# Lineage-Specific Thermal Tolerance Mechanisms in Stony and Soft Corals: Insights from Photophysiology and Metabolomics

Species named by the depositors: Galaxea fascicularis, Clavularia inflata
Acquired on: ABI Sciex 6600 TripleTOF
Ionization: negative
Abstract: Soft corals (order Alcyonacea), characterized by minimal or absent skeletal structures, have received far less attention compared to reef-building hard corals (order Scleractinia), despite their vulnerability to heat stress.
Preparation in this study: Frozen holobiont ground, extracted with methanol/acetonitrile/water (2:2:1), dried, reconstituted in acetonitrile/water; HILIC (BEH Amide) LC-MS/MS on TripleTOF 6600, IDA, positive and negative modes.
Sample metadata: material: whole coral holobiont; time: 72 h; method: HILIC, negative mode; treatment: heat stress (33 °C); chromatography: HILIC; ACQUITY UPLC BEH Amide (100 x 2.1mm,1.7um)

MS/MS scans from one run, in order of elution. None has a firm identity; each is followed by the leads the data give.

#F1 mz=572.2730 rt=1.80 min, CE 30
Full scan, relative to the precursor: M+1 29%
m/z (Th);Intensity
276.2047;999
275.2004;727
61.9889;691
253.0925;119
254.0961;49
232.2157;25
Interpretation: Unassigned.

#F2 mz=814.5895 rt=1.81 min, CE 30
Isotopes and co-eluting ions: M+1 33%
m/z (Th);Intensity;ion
754.5776;999;C43H81NO7P- (loss of C2H4O2)
740.5342;150;
768.5815;31;
764.5312;20;
Interpretation: Tentatively the lipid PE O-38:3 (C43H82NO7P, [M+CH3COO]-). A better scan would help confirm this.

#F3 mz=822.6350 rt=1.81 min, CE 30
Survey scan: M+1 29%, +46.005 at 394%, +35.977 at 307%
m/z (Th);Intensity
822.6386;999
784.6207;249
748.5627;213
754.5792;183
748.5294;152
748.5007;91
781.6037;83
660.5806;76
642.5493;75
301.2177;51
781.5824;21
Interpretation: Ion formula probably C48H88NO9-. A better scan would help confirm this.

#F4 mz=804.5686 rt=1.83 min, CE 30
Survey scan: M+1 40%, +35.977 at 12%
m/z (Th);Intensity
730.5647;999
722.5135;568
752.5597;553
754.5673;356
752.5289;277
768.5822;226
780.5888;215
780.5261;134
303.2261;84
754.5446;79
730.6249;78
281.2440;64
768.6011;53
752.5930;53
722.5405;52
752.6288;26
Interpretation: Ion formula probably C44H83ClNO9-. This ion alone may not settle the call.

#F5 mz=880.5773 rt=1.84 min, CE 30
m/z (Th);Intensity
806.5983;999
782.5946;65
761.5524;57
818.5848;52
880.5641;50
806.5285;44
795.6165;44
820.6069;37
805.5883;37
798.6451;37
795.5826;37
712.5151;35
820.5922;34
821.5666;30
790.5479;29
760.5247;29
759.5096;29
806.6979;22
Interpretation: Ion formula probably C46H88ClNO10P-. This ion alone may not settle the call.

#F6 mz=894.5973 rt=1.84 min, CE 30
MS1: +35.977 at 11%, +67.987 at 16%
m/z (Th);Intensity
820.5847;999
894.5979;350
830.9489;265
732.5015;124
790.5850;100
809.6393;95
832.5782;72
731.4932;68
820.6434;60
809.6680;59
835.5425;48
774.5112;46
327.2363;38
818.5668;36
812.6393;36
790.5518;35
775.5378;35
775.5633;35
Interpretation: Likely the lipid PC 40:6 (C48H84NO8P, [M+CH3COO]-). What was isolated is the M+2 isotope of that ion.

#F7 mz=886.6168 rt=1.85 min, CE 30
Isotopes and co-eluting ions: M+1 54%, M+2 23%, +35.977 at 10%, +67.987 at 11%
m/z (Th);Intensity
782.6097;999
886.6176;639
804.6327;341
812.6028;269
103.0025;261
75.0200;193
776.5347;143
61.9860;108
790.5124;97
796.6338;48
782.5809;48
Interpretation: Ion formula probably C48H89NO11P-. This ion alone may not settle the call.

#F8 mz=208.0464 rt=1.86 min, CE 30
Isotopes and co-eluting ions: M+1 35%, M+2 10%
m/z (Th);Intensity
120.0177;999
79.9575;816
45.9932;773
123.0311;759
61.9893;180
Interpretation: Losses from the precursor: C6H10O4 to 61.9893, C6H10O5 to 45.9932.

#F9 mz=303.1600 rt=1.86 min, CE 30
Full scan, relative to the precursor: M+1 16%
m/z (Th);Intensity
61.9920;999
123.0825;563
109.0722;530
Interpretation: Ion formula probably C18H23O4-. A better scan would help confirm this. Much of the strong signal is not assigned to this ion.

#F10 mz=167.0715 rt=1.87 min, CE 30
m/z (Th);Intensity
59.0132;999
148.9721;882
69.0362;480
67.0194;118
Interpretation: C9H11O3-; most likely C9H12O3 as [M-H]-. No structure assigned. Much of the strong signal is not assigned to this ion.

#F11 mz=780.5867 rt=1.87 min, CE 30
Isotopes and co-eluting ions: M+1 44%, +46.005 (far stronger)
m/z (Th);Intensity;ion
780.5888;999;C45H83NO7P- (precursor)
303.2267;38;
726.5759;23;C42H81NO6P- (loss of C3H2O)
331.2670;18;
600.5437;14;C36H75NO3P-
600.5027;14;
726.5104;13;
466.3144;12;
730.5709;10;C41H81NO7P- (loss of C4H2)
726.5458;9;C41H77NO7P- (loss of C4H6)
494.3566;8;C25H53NO6P-
179.0541;7;
778.1216;5;
722.5067;5;C41H73NO7P- (loss of C4H10)
Interpretation: Tentatively the lipid PE O-40:4 (C45H84NO7P, [M-H]-).

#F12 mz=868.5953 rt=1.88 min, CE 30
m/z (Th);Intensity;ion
794.5681;999;C45H81NO8P- (loss of C3H6O2)
868.6049;213;C48H87NO10P- (precursor)
706.4831;74;
808.6201;71;
764.5629;67;
747.4957;63;
818.5629;52;C47H81NO8P- (loss of CH6O2)
705.4976;51;
705.4660;38;
790.5405;38;
864.5848;28;
764.5901;27;
679.4655;20;
Interpretation: C48H87NO10P-; most likely C46H84NO8P as [M+CH3COO]-. No structure assigned. A better scan would help confirm this.

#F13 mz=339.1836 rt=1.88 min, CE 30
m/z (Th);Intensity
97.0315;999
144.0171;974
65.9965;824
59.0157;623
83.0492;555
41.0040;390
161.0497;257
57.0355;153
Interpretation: By mass alone: 57.0355 C3H5O-, 41.0040 C2HO-. The spectrum may be mixed.

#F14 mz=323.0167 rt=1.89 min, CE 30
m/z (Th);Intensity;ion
111.0201;999;C4H3N2O2-
143.0722;460;C7H11O3-
143.1041;460;
305.2165;358;
211.0011;298;
59.0151;197;C2H3O2-
161.0710;195;
83.0517;140;
Interpretation: C9H11N2O9S-; most likely C9H12N2O9S as [M-H]-. No structure assigned. A better scan would help confirm this. The spectrum may be mixed.
Chance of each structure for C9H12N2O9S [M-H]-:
12% O=c1ccn(C2OC(CO)C(OS(=O)(=O)O)C2O)c(=O)[nH]1
11% O=c1ccn(C2OC(COS(=O)(=O)O)C(O)C2O)c(=O)[nH]1
77% something else

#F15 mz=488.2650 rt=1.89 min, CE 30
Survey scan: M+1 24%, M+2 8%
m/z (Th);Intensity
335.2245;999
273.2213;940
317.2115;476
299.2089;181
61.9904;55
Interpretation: Ranked ion formulas (unconfirmed): C27H38NO7- (93% of fragment height).

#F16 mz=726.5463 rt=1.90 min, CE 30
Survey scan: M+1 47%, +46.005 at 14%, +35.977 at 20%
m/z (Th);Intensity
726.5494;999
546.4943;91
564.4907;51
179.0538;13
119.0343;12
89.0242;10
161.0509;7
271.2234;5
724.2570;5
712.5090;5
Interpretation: Composition C41H76NO9-; not identified further. A better scan would help confirm this.

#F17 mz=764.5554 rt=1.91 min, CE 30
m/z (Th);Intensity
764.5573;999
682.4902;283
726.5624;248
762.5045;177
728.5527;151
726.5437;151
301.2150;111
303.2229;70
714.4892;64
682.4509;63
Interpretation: Ion formula probably C44H79NO7P-. This ion alone may not settle the call. The spectrum may be mixed.

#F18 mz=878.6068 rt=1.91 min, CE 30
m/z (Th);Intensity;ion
878.5943;999;
804.5446;478;C43H79ClNO10- (loss of C4H10O)
804.5798;478;C44H83ClNO9- (loss of C3H6O2)
707.5182;245;C39H76ClO8-
804.6043;239;C45H87ClNO8- (loss of C2H2O3)
327.2213;139;
725.4973;82;C38H74ClO10-
681.4808;40;
Interpretation: Ion formula probably C47H89ClNO11-. This ion alone may not settle the call.

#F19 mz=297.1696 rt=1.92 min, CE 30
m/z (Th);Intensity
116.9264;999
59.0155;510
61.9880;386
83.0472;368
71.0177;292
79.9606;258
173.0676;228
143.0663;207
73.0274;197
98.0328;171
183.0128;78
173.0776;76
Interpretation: Ion formula probably C16H25O5-. Much of the strong signal is not assigned to this ion. The spectrum may be mixed.

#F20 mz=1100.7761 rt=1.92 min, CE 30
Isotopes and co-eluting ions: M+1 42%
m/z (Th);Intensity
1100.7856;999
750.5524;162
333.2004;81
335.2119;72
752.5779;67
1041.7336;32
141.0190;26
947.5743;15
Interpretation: Ion formula probably C64H109NO11P-. What was isolated is the M+2 isotope of that ion.

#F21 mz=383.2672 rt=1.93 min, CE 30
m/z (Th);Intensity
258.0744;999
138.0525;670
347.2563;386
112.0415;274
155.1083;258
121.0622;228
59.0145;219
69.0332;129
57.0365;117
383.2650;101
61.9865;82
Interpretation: By mass alone: 112.0415 C5H6NO2-, 59.0145 C2H3O2-. The spectrum may be mixed.

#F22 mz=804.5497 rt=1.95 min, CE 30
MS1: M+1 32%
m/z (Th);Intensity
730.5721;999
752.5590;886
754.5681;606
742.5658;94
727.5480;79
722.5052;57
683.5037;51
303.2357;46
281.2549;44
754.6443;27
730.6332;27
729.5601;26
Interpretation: Ion formula probably C46H79NO8P-.

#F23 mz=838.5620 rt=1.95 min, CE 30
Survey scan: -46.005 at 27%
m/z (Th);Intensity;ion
764.5246;999;
764.4987;375;
778.5725;267;
764.5828;209;
838.5710;114;
728.5636;76;
754.5576;62;
752.5467;62;
301.2152;59;C20H29O2-
804.5493;32;
742.5749;31;
658.5016;29;
Interpretation: Ion formula probably C46H81NO10P-.

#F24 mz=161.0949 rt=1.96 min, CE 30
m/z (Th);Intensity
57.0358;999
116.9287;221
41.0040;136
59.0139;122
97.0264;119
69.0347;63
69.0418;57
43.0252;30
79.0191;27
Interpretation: Ranked ion formulas (unconfirmed): C11H13O- (51% of fragment height). Top candidate: [M-H]- of C11H14O. If C11H13O-: assigned ions: 69.0347 C4H5O-, 57.0358 C3H5O-, 41.0040 C2HO-. The spectrum may be mixed.

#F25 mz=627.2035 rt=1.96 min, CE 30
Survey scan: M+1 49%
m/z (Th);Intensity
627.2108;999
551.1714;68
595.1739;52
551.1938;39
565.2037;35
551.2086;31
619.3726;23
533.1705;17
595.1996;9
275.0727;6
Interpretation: Ranked ion formulas (unconfirmed): C27H35N2O15- (84% of fragment height).
